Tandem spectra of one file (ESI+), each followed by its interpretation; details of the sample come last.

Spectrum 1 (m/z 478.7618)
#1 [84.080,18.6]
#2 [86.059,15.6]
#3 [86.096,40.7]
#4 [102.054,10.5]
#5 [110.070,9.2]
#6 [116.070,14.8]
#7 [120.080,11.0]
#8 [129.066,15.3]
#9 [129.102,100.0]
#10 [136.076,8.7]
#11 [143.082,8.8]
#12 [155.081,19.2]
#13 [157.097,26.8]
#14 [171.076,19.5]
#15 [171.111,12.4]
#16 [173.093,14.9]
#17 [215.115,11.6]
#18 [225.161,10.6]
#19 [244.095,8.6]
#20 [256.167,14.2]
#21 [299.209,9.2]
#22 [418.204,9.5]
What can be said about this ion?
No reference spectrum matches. No formula scored well. Low-mass fragments fit 171.076 C7H11N2O3+, 136.076 C8H10NO+, 129.102 C6H13N2O+, 120.080 C8H10N+, 116.070 C5H10NO2+, 102.054 C4H8NO2+, 86.096 C5H12N+, 86.059 C4H8NO+, 84.080 C5H10N+. Retention 2.4 min.

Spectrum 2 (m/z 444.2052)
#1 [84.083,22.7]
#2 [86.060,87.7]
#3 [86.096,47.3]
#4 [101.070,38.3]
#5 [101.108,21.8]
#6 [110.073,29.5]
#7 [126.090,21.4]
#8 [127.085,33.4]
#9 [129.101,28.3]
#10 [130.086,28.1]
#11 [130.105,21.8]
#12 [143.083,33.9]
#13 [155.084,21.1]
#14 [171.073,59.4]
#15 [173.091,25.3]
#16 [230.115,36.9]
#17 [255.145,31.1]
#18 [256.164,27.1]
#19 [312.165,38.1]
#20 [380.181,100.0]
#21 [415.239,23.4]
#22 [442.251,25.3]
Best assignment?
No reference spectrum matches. No formula scored well. Low-mass fragments fit 173.091 C7H13N2O3+, 101.108 C5H13N2+, 86.096 C5H12N+, 86.060 C4H8NO+. Retention 2.2 min.

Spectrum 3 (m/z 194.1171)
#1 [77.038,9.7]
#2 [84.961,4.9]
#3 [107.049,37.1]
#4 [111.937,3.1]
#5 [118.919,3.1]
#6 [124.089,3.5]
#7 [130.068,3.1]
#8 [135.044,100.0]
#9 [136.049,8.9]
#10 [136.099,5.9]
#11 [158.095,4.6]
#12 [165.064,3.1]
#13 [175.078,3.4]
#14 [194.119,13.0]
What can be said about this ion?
Composition C11H16NO2+; not identified further. This scan alone may not settle the call. Retention 2.2 min.
Peak assignments: 77.038 = C6H5+ | 107.049 = C7H7O+ (C4H9NO lost) | 135.044 = C8H7O2+ (C3H9N lost) | 158.095 = C11H12N+ (2 H2O lost) | 194.119 = C11H16NO2+ precursor

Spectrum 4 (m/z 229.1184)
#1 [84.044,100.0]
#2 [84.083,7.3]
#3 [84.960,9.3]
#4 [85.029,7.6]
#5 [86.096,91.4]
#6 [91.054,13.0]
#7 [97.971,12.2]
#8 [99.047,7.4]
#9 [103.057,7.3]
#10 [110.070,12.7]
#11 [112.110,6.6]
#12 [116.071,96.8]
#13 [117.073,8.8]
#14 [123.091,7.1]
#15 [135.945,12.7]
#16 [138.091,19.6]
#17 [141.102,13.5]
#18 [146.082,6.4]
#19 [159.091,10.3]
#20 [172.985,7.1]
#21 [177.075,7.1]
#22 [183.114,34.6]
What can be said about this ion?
C10H17N2O4+; most likely C10H16N2O4 as [M+H]+. No structure assigned. Likely class: Carboxylic acids and derivatives. Retention 2.2 min.
Peak assignments: 84.044 = C4H6NO+ | 85.029 = C4H5O2+ | 86.096 = C5H12N+ | 91.054 = C7H7+ | 116.071 = C5H10NO2+ | 123.091 = C7H11N2+ | 138.091 = C8H12NO+ (C2H5NO3 lost) | 141.102 = C7H13N2O+ (C3H4O3 lost) | 146.082 = C6H12NO3+ (C4H5NO lost)

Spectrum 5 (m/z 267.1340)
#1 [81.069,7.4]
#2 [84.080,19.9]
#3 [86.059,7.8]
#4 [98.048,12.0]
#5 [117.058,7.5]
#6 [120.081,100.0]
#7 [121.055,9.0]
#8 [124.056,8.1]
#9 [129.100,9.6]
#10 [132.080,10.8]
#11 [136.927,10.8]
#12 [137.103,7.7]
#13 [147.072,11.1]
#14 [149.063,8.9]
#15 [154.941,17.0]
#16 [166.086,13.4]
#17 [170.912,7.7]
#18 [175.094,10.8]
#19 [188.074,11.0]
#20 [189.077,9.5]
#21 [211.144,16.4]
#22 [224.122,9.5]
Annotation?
Best ion formula, uncertain: C13H19N2O4+. Likely class: Carboxylic acids and derivatives. Retention 2.2 min.
Peak assignments: 81.069 = C6H9+ | 84.080 = C5H10N+ | 86.059 = C4H8NO+ | 120.081 = C8H10N+ | 132.080 = C9H10N+ | 166.086 = C9H12NO2+ | 211.144 = C11H19N2O2+ (C2O2 lost)

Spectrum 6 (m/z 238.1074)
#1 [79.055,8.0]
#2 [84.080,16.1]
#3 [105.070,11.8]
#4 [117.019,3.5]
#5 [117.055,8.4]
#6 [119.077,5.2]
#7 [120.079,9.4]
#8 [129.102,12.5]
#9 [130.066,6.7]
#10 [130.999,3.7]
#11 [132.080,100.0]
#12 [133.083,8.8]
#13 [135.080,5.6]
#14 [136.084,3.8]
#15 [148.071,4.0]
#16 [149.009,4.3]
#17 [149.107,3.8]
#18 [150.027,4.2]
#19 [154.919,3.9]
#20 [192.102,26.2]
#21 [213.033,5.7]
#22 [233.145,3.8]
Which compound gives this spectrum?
C12H16NO4+; most likely C12H15NO4 as [M+H]+. No structure assigned. Likely class: Carboxylic acids and derivatives. This scan alone may not settle the call. Retention 2.2 min.
Peak assignments: 79.055 = C6H7+ | 84.080 = C5H10N+ | 105.070 = C8H9+ | 130.066 = C9H8N+ | 132.080 = C9H10N+ | 135.080 = C9H11O+ | 192.102 = C11H14NO2+ (CH2O2 lost)
Candidates for C12H15NO4 [M+H]+, with the chance of each: 2-[(2-methoxyacetyl)amino]-3-phenylpropanoic acid, COCC(=O)NC(Cc1ccccc1)C(=O)O 0.12 | N-lactoyl-phenylalanine, CC(O)C(=O)NC(Cc1ccccc1)C(=O)O 0.05 | none of these 0.83

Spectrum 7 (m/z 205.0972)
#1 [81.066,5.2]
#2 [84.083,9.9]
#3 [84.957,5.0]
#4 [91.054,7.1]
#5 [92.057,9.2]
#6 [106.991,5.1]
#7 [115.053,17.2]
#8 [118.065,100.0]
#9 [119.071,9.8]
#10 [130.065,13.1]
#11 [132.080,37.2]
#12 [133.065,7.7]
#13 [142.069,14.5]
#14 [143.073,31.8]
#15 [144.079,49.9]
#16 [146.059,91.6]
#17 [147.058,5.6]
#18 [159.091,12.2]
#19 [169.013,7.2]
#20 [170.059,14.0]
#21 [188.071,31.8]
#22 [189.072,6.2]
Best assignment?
[M+H]+ of C11H12N2O2; best candidate, uncertain: Tryptophan, NC(Cc1c[nH]c2ccccc12)C(=O)O. Likely class: Indoles and derivatives. Retention 2.1 min.
Peak assignments: 91.054 = C7H7+ | 115.053 = C9H7+ (C2H6N2O2 lost) | 118.065 = C8H8N+ (C3H5NO2 lost) | 130.065 = C9H8N+ (C2H5NO2 lost) | 132.080 = C9H10N+ (C2H3NO2 lost) | 133.065 = C9H9O+ (C2H4N2O lost) | 143.073 = C10H9N+• | 146.059 = C9H8NO+ (C2H5NO lost) | 159.091 = C10H11N2+ (CH2O2 lost)
Candidates for C11H12N2O2 [M+H]+, with the chance of each: Tryptophan, NC(Cc1c[nH]c2ccccc12)C(=O)O 0.70 | none of these 0.30

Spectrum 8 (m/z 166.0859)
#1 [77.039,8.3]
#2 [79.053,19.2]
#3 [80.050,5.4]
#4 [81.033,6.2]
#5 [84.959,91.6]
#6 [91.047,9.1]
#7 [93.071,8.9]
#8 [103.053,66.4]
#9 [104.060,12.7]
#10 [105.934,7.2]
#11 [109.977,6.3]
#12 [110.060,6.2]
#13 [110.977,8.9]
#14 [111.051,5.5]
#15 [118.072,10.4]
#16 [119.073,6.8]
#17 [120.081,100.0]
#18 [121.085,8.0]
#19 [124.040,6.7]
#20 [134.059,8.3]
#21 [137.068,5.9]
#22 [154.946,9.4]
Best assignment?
C9H12NO2+; most likely C9H11NO2 as [M+H]+. No structure assigned. This scan alone may not settle the call. Retention 2.0 min.
Peak assignments: 77.039 = C6H5+ (C3H7NO2 lost) | 80.050 = C5H6N+ (C4H6O2 lost) | 81.033 = C5H5O+ (C4H7NO lost) | 93.071 = C7H9+ (C2H3NO2 lost) | 103.053 = C8H7+ (CH5NO2 lost) | 110.060 = C6H8NO+ (C3H4O lost) | 120.081 = C8H10N+ (CH2O2 lost) | 124.040 = C6H6NO2+ (C3H6 lost) | 134.059 = C8H8NO+ (CH4O lost)
Candidates for C9H11NO2 [M+H]+, with the chance of each: Phenylalanine, NC(Cc1ccccc1)C(=O)O 0.12 | none of these 0.88

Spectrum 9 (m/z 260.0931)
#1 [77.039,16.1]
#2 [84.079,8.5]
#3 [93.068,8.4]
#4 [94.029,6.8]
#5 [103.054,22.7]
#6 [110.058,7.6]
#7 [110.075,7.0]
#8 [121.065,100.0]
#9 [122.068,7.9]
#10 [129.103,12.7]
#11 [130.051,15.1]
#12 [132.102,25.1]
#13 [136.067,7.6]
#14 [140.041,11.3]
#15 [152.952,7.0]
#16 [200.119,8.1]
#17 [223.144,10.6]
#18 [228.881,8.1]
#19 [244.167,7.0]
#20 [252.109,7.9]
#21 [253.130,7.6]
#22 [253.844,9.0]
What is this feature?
Best ion formula, uncertain: C14H14NO4+. This scan alone may not settle the call. Retention 2.0 min.
Peak assignments: 77.039 = C6H5+ | 94.029 = C5H4NO+ | 103.054 = C8H7+ | 121.065 = C8H9O+

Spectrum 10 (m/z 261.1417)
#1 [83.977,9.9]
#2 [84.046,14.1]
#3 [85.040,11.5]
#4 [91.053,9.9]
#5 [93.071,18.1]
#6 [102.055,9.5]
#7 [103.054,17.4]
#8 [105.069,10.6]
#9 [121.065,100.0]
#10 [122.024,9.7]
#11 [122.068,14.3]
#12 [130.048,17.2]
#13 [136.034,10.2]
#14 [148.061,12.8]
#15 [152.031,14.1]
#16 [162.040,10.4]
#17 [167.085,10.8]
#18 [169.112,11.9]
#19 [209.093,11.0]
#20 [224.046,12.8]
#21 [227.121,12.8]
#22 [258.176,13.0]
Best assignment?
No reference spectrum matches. No formula scored well. Low-mass fragments fit 103.054 C8H7+. Retention 2.0 min.

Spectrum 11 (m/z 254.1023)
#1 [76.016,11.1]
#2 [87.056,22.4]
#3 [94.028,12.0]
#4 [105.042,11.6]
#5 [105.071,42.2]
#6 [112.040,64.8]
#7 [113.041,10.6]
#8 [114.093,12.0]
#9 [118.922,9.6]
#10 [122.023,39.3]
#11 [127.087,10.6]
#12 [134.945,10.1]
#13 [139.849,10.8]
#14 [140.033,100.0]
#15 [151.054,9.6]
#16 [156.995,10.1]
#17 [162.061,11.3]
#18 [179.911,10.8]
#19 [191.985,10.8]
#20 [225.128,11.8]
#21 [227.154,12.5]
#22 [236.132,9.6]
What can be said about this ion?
C12H16NO5+; most likely C12H15NO5 as [M+H]+. No structure assigned. Retention 2.1 min.

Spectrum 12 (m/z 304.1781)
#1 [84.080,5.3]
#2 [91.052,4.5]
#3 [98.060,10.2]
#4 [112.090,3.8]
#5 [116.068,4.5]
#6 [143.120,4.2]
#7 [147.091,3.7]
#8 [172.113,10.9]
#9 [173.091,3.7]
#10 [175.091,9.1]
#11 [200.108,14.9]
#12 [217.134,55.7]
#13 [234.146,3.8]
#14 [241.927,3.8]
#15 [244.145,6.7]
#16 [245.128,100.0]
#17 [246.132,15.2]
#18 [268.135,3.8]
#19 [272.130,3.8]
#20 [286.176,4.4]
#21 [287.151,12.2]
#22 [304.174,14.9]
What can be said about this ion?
C15H22N5O2+; most likely C15H21N5O2 as [M+H]+. No structure assigned. This scan alone may not settle the call. Retention 2.1 min.
Peak assignments: 84.080 = C5H10N+ | 98.060 = C5H8NO+ | 200.108 = C13H14NO+ | 244.145 = C14H18N3O+ (CH4N2O lost) | 245.128 = C14H17N2O2+ (CH5N3 lost) | 304.174 = C15H22N5O2+ precursor
Candidates for C15H21N5O2 [M+H]+, with the chance of each: N=C(N)NCCCC1NC(=O)C(Cc2ccccc2)NC1=O 0.16 | none of these 0.84

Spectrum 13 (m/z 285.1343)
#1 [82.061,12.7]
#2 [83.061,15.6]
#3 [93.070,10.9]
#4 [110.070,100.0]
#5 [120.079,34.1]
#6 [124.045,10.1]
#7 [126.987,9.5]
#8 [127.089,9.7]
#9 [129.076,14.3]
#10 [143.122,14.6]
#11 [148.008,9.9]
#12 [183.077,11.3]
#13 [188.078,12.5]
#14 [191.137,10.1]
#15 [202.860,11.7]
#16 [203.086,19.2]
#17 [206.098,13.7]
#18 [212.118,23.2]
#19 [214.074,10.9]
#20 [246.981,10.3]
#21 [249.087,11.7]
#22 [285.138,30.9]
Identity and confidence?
C15H17N4O2+; most likely C15H16N4O2 as [M+H]+. No structure assigned. This scan alone may not settle the call. Retention 2.0 min.
Peak assignments: 83.061 = C4H7N2+ | 93.070 = C7H9+ | 110.070 = C5H8N3+ | 129.076 = C4H9N4O+ | 212.118 = C13H14N3+ (C2H3NO2 lost) | 214.074 = C12H10N2O2+•
Candidates for C15H16N4O2 [M+H]+, with the chance of each: CYCLO(-HIS-PHE), O=C1NC(Cc2cnc[nH]2)C(=O)NC1Cc1ccccc1 0.25 | none of these 0.75

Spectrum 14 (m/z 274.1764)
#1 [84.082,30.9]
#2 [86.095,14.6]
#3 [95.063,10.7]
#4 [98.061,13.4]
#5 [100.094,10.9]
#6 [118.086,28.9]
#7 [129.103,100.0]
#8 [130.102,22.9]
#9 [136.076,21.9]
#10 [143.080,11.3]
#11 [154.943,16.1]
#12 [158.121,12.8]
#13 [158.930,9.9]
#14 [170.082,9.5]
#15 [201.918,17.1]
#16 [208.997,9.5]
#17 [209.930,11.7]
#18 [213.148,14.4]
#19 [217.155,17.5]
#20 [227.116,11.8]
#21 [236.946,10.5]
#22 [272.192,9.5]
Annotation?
Best ion formula, uncertain: C12H24N3O4+. Retention 2.0 min.
Peak assignments: 98.061 = C5H8NO+ | 118.086 = C5H12NO2+ | 129.103 = C6H13N2O+ | 136.076 = C8H10NO+ | 217.155 = C10H21N2O3+ (C2H3NO lost) | 227.116 = C11H17NO4+•
Candidates for C12H23N3O4 [M+H]+, with the chance of each: Gly-Val-Val, CC(C)C(NC(=O)C(NC(=O)CN)C(C)C)C(=O)O 0.21 | CC(=O)C(NC(=O)C(NC(=O)CN)C(C)C)C(C)O 0.03 | none of these 0.76

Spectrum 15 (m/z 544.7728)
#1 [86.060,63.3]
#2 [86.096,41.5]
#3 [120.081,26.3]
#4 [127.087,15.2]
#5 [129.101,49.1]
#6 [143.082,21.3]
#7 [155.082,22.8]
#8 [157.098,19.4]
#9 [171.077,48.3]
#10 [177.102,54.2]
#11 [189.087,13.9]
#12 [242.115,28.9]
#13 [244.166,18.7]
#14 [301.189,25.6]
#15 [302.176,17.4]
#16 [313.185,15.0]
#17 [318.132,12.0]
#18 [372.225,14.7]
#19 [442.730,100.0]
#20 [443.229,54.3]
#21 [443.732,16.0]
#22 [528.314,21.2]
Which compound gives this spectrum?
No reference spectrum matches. No formula scored well. Low-mass fragments fit 127.087 C6H11N2O+, 120.081 C8H10N+, 86.096 C5H12N+, 86.060 C4H8NO+. Retention 2.4 min.

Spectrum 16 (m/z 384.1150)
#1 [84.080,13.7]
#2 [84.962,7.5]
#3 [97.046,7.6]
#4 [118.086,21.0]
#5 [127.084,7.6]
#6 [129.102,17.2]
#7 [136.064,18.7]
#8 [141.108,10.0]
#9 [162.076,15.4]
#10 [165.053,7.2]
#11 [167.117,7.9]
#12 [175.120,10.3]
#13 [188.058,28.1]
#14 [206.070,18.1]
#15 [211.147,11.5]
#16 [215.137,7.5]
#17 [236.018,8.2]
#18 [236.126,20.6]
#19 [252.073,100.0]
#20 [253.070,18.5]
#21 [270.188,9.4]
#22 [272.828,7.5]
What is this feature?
[M+H]+ of C14H17N5O8, probably S-N6-succinyladenosine, O=C(O)CC(Nc1ncnc2c1ncn2C1OC(CO)C(O)C1O)C(=O)O. Likely class: Purine nucleosides. Retention 1.9 min.
Peak assignments: 84.080 = C5H10N+ | 118.086 = C5H12NO2+ | 129.102 = C6H13N2O+ | 167.117 = C9H15N2O+ | 188.058 = C10H8N2O2+• | 206.070 = C13H8N3+ | 236.018 = C10H6NO6+ | 252.073 = C9H10N5O4+ (piece *n1cnc2c(NC(CC(=O)O)C(=O)O)ncnc21)
Candidates for C14H17N5O8 [M+H]+, with the chance of each: S-N6-succinyladenosine, O=C(O)CC(Nc1ncnc2c1ncn2C1OC(CO)C(O)C1O)C(=O)O 0.85 | Nc1nc2c(c(=O)[nH]1)n(CC=CC(=O)O)c(=O)n2C1OC(CO)C(O)C1O 0.04 | none of these 0.11

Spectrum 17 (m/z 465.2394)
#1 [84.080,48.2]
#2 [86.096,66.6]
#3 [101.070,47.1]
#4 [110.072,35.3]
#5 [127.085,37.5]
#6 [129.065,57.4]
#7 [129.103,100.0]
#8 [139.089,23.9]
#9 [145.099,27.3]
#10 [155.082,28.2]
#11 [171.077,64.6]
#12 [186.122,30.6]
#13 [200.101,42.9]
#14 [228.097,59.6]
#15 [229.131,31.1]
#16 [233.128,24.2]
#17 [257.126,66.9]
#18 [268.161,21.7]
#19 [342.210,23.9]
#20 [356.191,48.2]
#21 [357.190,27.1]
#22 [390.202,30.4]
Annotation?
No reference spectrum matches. No formula scored well. Low-mass fragments fit 129.103 C6H13N2O+, 101.070 C4H9N2O+, 86.096 C5H12N+, 84.080 C5H10N+. Retention 2.2 min.

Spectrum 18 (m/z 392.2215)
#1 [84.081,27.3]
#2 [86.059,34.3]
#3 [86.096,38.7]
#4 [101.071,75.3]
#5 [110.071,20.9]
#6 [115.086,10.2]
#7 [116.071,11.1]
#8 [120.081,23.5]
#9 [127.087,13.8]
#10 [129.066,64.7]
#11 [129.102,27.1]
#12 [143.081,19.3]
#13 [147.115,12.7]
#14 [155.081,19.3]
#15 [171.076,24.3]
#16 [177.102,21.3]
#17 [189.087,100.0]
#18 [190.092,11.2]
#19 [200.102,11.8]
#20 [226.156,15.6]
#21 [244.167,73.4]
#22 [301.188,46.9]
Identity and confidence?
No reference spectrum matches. Ranked ion formulas (unconfirmed): C17H34N3O5S+, score 0.21. Low-mass fragments fit 143.081 C6H11N2O2+, 129.102 C6H13N2O+, 129.066 C5H9N2O2+, 127.087 C6H11N2O+, 120.081 C8H10N+, 116.071 C5H10NO2+, 115.086 C5H11N2O+, 101.071 C4H9N2O+, 86.096 C5H12N+, 86.059 C4H8NO+, 84.081 C5H10N+. Retention 2.3 min.

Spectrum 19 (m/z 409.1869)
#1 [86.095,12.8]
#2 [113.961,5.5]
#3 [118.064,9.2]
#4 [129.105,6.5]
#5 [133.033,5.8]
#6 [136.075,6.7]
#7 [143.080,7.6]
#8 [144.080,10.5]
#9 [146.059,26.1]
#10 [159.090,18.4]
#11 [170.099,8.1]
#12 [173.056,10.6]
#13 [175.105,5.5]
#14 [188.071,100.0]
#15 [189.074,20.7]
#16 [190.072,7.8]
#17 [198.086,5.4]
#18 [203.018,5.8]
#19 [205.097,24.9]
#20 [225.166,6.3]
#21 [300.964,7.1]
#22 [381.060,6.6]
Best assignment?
C22H25N4O4+; most likely C22H24N4O4 as [M+H]+. No structure assigned. Retention 2.1 min.
Peak assignments: 118.064 = C8H8N+ | 136.075 = C8H10NO+ | 143.080 = C6H11N2O2+ | 144.080 = C10H10N+ | 146.059 = C9H8NO+ | 173.056 = C6H9N2O4+ | 188.071 = C11H10NO2+ | 198.086 = C8H12N3O3+ | 205.097 = C11H13N2O2+

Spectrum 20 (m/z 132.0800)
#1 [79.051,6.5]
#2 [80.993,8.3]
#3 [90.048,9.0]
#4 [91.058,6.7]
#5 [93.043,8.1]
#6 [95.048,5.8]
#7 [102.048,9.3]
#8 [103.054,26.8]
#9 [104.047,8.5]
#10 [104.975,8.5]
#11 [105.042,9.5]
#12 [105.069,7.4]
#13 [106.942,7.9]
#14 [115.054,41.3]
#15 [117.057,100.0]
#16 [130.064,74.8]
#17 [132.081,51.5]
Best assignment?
Best ion formula, uncertain: C9H10N+. This scan alone may not settle the call. Retention 2.2 min.
Peak assignments: 103.054 = C8H7+ (CH3N lost) | 105.069 = C8H9+ (HCN lost) | 115.054 = C9H7+ (NH3 lost) | 117.057 = C8H7N+• | 132.081 = C9H10N+ precursor

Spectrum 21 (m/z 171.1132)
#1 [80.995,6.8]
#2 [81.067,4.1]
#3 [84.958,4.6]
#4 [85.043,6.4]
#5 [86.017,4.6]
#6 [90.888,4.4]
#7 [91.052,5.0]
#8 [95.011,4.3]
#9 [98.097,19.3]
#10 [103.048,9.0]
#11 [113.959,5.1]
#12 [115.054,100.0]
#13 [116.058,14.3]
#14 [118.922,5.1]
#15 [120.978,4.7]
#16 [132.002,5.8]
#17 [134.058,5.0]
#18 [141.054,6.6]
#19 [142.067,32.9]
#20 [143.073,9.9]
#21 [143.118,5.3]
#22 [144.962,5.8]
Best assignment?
Best ion formula, uncertain: C8H15N2O2+. Much of the strong signal is not assigned to this ion. Retention 2.1 min.

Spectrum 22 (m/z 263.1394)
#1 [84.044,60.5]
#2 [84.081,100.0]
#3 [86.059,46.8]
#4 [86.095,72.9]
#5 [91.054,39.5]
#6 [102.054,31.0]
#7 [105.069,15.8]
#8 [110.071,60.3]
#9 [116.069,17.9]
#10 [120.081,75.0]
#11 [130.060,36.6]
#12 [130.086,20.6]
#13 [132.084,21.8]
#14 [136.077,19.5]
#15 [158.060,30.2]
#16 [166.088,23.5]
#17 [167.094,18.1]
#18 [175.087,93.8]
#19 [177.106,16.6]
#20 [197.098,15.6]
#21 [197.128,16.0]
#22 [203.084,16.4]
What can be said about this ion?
Best ion formula, uncertain: C14H19N2O3+. Retention 2.3 min.
Peak assignments: 84.044 = C4H6NO+ | 84.081 = C5H10N+ | 86.059 = C4H8NO+ | 86.095 = C5H12N+ | 91.054 = C7H7+ | 102.054 = C4H8NO2+ | 105.069 = C8H9+ | 116.069 = C5H10NO2+ | 120.081 = C8H10N+ | 130.086 = C6H12NO2+ | 158.060 = C10H8NO+ | 167.094 = C9H13NO2+• | 175.087 = C10H11N2O+ (C4H8O2 lost) | 197.128 = C10H17N2O2+ (C4H2O lost)

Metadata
Sample origin: Enterococcus faecium
Acquired on: maXis
This injection: time: 72 h anaerobic incubation; extract: methanol; material: bacterial culture; medium: fecal culture medium with bile salts; method: polar C18 reverse phase, positive ESI, maXis Q-ToF; strain: Enterococcus faecium 503
Data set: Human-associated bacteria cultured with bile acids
